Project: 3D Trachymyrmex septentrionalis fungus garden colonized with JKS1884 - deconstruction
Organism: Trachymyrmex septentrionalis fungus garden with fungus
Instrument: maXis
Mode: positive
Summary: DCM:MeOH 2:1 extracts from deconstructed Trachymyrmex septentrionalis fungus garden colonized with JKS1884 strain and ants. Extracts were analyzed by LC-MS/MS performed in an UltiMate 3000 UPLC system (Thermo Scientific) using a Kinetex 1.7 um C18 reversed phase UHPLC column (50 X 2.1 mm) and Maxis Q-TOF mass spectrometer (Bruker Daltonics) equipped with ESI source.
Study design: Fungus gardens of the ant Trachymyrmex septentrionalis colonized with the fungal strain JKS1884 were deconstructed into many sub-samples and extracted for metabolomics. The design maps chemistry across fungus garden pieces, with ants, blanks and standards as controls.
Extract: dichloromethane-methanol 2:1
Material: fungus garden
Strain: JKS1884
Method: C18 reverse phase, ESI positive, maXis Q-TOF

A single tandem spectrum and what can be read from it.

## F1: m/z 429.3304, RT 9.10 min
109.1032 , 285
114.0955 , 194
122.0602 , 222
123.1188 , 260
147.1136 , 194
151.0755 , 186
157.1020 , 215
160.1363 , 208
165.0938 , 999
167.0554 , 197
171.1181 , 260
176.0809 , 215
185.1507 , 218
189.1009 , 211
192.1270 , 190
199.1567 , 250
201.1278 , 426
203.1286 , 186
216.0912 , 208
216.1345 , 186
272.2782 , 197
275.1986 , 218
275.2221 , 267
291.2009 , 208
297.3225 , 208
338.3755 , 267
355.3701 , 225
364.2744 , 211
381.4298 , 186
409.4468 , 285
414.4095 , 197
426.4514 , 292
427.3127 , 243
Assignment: Low-mass fragments fit 171.1181 C13H15+, 157.1020 C12H13+. No formula scored well. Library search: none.
